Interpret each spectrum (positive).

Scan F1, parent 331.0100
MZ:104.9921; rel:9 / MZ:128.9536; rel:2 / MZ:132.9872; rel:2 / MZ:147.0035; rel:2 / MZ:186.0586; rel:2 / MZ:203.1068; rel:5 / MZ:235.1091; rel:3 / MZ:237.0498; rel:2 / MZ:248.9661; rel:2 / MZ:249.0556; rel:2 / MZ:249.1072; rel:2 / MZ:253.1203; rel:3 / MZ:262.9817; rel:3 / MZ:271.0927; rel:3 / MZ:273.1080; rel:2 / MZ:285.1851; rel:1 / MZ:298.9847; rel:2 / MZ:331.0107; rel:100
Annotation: Mass differences fit CH4O to 298.9847. Observed at 2.8 min.

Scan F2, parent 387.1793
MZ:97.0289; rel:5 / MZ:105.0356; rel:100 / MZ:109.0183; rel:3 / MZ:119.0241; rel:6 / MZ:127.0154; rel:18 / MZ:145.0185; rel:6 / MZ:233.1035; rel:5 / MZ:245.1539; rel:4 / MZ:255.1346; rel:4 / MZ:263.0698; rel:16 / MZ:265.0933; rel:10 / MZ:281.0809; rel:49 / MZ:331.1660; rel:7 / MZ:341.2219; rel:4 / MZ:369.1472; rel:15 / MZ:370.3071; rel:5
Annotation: Ion formula probably C22H27O6+. Some main peaks are unassigned, so the spectrum may be mixed. Observed at 3.7 min.

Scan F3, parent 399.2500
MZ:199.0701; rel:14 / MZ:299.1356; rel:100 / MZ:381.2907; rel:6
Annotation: The ion is C18H40O7P+. A better scan would help confirm this. Some main peaks are unassigned, so the spectrum may be mixed. Observed at 7.4 min.

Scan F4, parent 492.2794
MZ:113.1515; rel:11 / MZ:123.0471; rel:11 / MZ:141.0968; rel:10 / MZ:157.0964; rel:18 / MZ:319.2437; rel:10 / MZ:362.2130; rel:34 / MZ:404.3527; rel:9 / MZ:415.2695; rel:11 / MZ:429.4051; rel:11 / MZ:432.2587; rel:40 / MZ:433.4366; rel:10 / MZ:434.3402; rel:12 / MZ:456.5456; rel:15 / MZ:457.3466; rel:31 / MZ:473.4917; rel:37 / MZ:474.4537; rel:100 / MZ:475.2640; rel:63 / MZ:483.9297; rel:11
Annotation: Mass differences fit C2H4O2 to 432.2587. Observed at 10.6 min.

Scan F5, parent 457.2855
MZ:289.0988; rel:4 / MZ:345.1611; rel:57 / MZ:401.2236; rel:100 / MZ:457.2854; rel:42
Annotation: Likely formula C28H41O3P ([M+H]+, ion C28H42O3P+). Observed at 12.5 min.
Assigned peaks: 345.1611 = C20H26O3P+ (loss of C8H16) | 401.2236 = C24H34O3P+ (loss of C4H8) | 457.2854 = precursor
Ranked candidates for C28H41O3P [M+H]+: CC(C)(C)c1cc(C(C)(C)C)c2op(O)oc3c(C(C)(C)C)cc(C(C)(C)C)cc3c2c1 0.27 | something else 0.73

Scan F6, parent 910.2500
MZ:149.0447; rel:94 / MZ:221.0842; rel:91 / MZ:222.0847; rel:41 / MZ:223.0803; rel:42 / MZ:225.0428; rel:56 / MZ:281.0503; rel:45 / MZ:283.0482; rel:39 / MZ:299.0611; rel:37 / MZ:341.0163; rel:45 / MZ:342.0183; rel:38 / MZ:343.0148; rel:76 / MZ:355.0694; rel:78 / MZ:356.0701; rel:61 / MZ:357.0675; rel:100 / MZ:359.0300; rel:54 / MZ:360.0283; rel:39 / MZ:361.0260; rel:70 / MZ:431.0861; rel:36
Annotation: Fragments with one fitting formula: 149.0447 C5H9O5+. Observed at 24.2 min.

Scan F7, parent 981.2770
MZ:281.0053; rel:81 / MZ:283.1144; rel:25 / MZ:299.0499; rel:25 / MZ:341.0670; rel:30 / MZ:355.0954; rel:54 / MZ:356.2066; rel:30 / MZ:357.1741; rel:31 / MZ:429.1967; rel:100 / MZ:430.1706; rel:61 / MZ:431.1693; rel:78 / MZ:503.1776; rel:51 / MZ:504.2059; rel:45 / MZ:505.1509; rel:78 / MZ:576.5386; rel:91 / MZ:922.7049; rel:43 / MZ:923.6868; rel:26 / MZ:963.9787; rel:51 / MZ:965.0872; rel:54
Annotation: Likely siloxane background ion. A better scan would help confirm this. Observed at 24.9 min.

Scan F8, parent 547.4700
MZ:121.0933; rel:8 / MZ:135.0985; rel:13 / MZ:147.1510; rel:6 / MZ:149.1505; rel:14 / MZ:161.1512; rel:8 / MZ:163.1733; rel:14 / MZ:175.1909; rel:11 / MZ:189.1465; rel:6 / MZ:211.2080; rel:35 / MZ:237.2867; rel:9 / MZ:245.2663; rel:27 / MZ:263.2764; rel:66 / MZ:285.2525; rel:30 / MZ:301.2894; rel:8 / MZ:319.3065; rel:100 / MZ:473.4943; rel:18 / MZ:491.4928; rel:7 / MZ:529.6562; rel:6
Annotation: The ion is C35H63O4+. A better scan would help confirm this. Observed at 26.8 min.

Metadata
Organism: Homo sapiens
Mass spectrometer: LTQ Velos ETD
Method: LC-MS/MS lipidomics positive mode
Clinical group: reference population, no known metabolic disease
Material: blood plasma
Project: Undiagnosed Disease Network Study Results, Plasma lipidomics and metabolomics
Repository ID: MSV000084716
